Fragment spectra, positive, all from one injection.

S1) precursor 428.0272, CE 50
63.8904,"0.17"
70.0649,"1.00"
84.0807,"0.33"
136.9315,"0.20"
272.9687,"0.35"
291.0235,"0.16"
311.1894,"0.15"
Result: Reads as inorganic or metal-containing ion. This scan alone may not settle the call. Estimated probability 0.78. The spectrum may be mixed. Eluted at 715 s.

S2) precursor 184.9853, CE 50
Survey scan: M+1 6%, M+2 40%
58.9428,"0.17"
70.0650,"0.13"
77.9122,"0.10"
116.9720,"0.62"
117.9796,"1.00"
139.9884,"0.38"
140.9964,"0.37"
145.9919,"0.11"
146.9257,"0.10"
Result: Reads as inorganic or metal-containing ion. Estimated probability 0.80. Eluted at 716 s.

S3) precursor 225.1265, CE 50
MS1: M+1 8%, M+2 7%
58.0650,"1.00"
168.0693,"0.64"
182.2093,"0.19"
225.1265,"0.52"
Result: Ion C8H21N2O3S+, likely [M+H]+ of C8H20N2O3S; structure open. Estimated probability 0.75. Eluted at 716 s.
Annotated peaks: 58.0650 C3H8N+ | 168.0693 C5H14NO3S+ loss of C3H7N | 225.1265 C8H21N2O3S+ precursor

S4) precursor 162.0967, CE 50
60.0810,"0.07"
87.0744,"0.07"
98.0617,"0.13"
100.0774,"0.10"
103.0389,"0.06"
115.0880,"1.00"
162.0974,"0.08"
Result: Small ions: 60.0810 C3H10N+. Eluted at 716 s.

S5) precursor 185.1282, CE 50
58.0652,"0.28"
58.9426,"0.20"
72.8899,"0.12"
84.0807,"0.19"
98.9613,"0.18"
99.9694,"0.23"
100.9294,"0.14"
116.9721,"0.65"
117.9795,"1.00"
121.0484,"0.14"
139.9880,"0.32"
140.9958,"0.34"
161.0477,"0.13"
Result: Composition C9H17N2O2+; not identified further. This scan alone may not settle the call. Some main peaks are unassigned, so the spectrum may be mixed. The spectrum may be mixed. Eluted at 716 s.

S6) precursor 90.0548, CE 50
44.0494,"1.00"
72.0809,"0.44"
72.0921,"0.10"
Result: Ion C3H8NO2+, likely [M+H]+ of C3H7NO2; structure open. Estimated probability 0.83. Eluted at 716 s.
Chance of each structure for C3H7NO2 [M+H]+: 0.14 Alanine, CC(N)C(=O)O | 0.03 Sarcosine, CNCC(=O)O | 0.83 none of these
Annotated peaks: 44.0494 C2H6N+ loss of CH2O2

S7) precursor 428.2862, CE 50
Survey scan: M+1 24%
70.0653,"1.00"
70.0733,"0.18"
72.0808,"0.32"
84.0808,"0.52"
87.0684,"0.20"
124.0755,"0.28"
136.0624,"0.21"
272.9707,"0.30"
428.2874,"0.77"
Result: Small ions: 124.0755 C7H10NO+, 84.0808 C5H10N+, 72.0808 C4H10N+, 70.0653 C4H8N+. Eluted at 716 s.

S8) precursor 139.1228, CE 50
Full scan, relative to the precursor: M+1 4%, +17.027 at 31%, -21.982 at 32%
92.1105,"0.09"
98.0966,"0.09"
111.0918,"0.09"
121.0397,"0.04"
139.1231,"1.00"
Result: Composition C8H15N2+; not identified further. Estimated probability 0.99. Eluted at 716 s.
Annotated peaks: 98.0966 C6H12N+ loss of C2H3N | 111.0918 C6H11N2+ loss of C2H4 | 139.1231 C8H15N2+ precursor

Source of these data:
Source: Homo sapiens (uninfected)
Instrument: Thermo Orbitrap Exploris 240
Material: red blood cells
Health: uninfected
Time: 12 h
Dose: 41 µM
Sample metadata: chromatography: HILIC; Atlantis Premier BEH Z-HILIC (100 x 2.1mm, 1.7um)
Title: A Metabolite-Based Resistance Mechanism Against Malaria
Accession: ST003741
